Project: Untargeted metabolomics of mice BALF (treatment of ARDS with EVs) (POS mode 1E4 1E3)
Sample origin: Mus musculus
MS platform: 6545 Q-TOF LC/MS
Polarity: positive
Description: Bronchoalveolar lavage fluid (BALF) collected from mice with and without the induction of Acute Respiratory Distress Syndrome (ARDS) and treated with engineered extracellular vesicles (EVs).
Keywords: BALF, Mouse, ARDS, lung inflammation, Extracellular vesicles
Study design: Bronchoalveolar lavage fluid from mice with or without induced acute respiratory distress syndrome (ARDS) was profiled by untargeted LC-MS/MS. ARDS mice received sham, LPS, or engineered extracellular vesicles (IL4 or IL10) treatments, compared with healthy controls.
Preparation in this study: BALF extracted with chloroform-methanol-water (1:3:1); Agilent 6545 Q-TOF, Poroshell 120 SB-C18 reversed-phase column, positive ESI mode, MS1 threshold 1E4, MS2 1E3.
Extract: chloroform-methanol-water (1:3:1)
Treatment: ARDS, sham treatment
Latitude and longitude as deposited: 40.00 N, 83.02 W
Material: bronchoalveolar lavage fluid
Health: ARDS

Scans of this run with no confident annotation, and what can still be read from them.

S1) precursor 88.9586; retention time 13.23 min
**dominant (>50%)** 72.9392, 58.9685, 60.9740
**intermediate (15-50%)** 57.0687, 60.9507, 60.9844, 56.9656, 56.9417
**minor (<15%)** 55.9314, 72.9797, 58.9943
Likely inorganic or metal-containing ion.

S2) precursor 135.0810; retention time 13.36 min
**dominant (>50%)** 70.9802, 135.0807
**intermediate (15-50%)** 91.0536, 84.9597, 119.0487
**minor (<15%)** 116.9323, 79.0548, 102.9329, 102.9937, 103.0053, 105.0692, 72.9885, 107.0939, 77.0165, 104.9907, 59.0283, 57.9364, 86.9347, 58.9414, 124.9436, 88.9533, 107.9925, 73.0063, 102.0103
Best ion formula, uncertain: C9H11O+. The call may need more than this one scan. Much of the strong signal is not assigned to this ion.

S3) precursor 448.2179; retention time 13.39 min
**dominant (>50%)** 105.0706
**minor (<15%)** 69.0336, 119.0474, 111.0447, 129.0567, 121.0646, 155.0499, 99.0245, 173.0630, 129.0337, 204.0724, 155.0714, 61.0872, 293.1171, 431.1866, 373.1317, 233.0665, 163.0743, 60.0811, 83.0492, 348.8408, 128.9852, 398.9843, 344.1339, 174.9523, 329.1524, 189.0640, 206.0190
Not annotated.
